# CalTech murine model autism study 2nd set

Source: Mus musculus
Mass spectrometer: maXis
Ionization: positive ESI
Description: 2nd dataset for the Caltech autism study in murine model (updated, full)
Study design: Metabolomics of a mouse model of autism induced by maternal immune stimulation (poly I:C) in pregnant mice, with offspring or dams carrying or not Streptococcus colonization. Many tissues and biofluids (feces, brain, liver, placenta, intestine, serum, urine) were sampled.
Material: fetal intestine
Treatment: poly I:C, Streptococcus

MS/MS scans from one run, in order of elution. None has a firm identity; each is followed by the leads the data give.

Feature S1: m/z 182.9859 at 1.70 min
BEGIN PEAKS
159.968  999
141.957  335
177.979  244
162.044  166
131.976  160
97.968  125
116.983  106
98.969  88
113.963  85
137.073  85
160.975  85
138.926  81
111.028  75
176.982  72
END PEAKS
Reads as inorganic or metal-containing ion.

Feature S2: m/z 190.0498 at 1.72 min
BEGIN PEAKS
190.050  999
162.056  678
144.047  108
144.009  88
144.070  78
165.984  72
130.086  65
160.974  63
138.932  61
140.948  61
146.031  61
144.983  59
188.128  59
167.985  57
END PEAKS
Composition C10H8NO3+; not identified further. A better scan would help confirm this.

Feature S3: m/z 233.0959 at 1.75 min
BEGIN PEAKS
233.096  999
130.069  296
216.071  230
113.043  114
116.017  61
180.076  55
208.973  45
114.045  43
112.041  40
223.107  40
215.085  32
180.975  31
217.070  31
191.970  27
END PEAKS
Composition C9H17N2O3S+; not identified further.

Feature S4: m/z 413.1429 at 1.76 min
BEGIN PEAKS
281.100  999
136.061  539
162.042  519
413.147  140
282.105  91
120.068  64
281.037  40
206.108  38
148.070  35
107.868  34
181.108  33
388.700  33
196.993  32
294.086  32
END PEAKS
Tentatively N6-Threonylcarbamoyladenosine, CC(O)C(NC(=O)Nc1ncnc2c1ncn2C1OC(CO)C(O)C1O)C(=O)O (C15H20N6O8, [M+H]+).
Peak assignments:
162.042 C6H4N5O+
281.100 C10H13N6O4+
Ranked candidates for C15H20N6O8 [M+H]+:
N6-Threonylcarbamoyladenosine, CC(O)C(NC(=O)Nc1ncnc2c1ncn2C1OC(CO)C(O)C1O)C(=O)O 0.63
none of these 0.37

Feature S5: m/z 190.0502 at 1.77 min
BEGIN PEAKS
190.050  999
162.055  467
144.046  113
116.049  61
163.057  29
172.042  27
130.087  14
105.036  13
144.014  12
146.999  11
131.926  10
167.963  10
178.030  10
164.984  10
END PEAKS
Ion C10H8NO3+, likely [M+H]+ of C10H7NO3; structure open. A better scan would help confirm this.
Peak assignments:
116.049 C8H6N+ (loss of C2H2O3)
162.055 C9H8NO2+ (loss of CO)
190.050 precursor
Ranked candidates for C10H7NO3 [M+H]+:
Kynurenic acid, O=C(O)c1cc(=O)c2ccccc2[nH]1 0.12
none of these 0.88

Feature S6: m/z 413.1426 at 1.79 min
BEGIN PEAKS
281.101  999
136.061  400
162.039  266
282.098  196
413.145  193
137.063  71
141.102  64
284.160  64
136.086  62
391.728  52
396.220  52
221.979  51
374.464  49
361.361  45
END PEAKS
Tentatively N6-Threonylcarbamoyladenosine, CC(O)C(NC(=O)Nc1ncnc2c1ncn2C1OC(CO)C(O)C1O)C(=O)O (C15H20N6O8, [M+H]+).
Peak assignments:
141.102 C7H13N2O+
162.039 C5H8NO5+
413.145 precursor
Ranked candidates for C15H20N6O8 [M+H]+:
N6-Threonylcarbamoyladenosine, CC(O)C(NC(=O)Nc1ncnc2c1ncn2C1OC(CO)C(O)C1O)C(=O)O 0.56
CC(O)C(NC(=O)N(c1ncnc2nc[nH]c12)C1OC(CO)C(O)C1O)C(=O)O 0.05
CC(O)C(NC(=O)Nc1ncnc2nc[nH]c12)C(=O)OC1OC(CO)C(O)C1O 0.03
none of these 0.36

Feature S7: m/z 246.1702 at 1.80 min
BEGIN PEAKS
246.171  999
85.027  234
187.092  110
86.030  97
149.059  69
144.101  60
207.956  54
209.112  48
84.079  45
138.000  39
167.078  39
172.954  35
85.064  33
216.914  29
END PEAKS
Composition C12H24NO4+; not identified further.

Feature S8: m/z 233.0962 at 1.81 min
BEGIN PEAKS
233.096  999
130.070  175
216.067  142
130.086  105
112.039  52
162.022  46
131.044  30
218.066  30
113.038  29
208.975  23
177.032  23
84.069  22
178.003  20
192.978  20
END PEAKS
Composition C9H17N2O3S+; not identified further.

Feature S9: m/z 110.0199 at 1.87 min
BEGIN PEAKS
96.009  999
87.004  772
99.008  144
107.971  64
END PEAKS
Reads as magnesium adduct ion (MgC2H4N3O+). A better scan would help confirm this.

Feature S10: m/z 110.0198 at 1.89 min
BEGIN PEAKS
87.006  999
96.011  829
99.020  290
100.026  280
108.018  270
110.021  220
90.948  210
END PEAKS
Reads as magnesium adduct ion (MgC2H4N3O+). A better scan would help confirm this.

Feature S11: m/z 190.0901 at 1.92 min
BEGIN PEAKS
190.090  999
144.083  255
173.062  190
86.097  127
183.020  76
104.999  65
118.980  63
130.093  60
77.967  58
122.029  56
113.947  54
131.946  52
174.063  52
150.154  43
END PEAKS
Composition C8H16NO2S+; not identified further. A better scan would help confirm this.

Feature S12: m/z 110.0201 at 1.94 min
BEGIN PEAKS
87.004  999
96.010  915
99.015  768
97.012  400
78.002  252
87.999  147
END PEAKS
Reads as magnesium adduct ion (MgC2H4N3O+). A better scan would help confirm this.

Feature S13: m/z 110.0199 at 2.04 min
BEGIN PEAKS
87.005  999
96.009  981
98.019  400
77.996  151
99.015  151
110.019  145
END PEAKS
Reads as magnesium adduct ion (MgC2H4N3O+). A better scan would help confirm this.

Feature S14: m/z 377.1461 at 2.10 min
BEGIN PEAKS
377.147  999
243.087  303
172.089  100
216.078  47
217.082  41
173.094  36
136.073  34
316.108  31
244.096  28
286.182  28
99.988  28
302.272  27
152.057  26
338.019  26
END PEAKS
Tentatively Riboflavin, Cc1cc2nc3c(=O)[nH]c(=O)nc-3n(CC(O)C(O)C(O)CO)c2cc1C (C17H20N4O6, [M+H]+). Class: Pteridines and derivatives.
Peak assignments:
216.078 C13H12O3+•
217.082 C8H13N2O5+
377.147 precursor
Ranked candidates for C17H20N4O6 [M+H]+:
Riboflavin, Cc1cc2nc3c(=O)[nH]c(=O)nc-3n(CC(O)C(O)C(O)CO)c2cc1C 0.56
Cc1ccc2c(nc3c(=O)[nH]c(=O)nc-3n2CC(O)C(O)C(O)CO)c1C 0.08
none of these 0.36

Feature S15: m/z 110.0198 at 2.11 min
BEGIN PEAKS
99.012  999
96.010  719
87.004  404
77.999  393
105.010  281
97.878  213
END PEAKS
Reads as magnesium adduct ion (MgC2H7O2Na+).

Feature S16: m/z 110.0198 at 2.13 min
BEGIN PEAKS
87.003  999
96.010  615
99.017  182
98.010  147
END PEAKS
Reads as magnesium adduct ion (MgC2H7O2Na+). A better scan would help confirm this.

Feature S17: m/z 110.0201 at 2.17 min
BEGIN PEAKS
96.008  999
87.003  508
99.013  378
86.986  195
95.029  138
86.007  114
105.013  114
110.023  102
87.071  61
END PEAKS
Reads as magnesium adduct ion (MgC2H4N3O+). A better scan would help confirm this.

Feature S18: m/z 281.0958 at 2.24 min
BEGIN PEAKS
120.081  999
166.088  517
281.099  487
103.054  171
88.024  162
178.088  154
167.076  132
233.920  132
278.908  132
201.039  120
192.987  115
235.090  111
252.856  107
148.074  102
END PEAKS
Best ion formula, uncertain: C13H17N2O3S+.

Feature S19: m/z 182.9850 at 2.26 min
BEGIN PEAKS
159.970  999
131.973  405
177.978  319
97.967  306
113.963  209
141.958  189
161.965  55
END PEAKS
Reads as inorganic or metal-containing ion.

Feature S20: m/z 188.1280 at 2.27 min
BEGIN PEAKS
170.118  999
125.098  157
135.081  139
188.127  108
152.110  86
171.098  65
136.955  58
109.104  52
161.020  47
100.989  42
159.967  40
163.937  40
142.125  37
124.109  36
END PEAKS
Ion C9H18NO3+, likely [M+H]+ of C9H17NO3; structure open. A better scan would help confirm this.
Peak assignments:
170.118 C9H16NO2+ (loss of H2O)
188.127 precursor

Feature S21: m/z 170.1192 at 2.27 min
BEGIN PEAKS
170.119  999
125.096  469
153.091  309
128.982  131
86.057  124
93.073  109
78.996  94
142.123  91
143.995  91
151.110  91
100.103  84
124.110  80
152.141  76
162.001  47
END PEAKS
Neutral losses: NH3 to 153.091. Low-mass fragments fit 153.091 C9H13O2+, 142.123 C8H16NO+.

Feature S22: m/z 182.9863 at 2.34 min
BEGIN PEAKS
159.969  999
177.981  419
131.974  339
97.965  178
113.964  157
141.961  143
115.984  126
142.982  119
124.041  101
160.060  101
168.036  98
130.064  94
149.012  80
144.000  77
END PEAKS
Reads as inorganic or metal-containing ion.

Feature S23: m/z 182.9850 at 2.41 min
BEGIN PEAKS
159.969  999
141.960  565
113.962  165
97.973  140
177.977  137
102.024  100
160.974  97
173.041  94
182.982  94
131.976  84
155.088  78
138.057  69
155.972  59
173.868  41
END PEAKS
Reads as inorganic or metal-containing ion.

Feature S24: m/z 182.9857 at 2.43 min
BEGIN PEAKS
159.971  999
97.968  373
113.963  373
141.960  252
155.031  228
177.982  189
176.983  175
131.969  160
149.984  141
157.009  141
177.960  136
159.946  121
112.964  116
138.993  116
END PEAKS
Reads as inorganic or metal-containing ion.

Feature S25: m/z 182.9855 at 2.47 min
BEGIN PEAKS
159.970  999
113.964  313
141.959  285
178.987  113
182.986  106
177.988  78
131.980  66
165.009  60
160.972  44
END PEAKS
Reads as inorganic or metal-containing ion.

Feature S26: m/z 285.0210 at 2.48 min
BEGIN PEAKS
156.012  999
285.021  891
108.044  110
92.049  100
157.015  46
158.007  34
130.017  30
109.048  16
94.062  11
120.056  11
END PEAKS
Tentatively Sulfachloropyridazine, Nc1ccc(S(=O)(=O)Nc2ccc(Cl)nn2)cc1 (C10H9ClN4O2S, [M+H]+).
Peak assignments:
92.049 C6H6N+
108.044 C6H6NO+
156.012 C6H6NO2S+
285.021 precursor
Ranked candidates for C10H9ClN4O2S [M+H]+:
Sulfachloropyridazine, Nc1ccc(S(=O)(=O)Nc2ccc(Cl)nn2)cc1 0.65
Sulfaclozine, Nc1ccc(S(=O)(=O)Nc2cncc(Cl)n2)cc1 0.04
none of these 0.31

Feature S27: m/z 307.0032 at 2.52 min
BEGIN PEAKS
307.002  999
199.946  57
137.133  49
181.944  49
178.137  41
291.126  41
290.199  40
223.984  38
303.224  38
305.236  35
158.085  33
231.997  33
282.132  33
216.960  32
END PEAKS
Composition C10H9ClN4NaO2S+; not identified further. This ion alone may not settle the call.

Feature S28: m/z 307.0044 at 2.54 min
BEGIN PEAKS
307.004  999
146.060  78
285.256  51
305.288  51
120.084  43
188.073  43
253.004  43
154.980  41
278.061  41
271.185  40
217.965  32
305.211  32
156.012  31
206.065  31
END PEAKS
Best ion formula, uncertain: C10H9ClN4NaO2S+. This ion alone may not settle the call.

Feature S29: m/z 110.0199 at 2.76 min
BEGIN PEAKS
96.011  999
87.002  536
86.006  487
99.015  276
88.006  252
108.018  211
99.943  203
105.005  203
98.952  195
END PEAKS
Reads as magnesium adduct ion (MgC2H7O2Na+). A better scan would help confirm this.
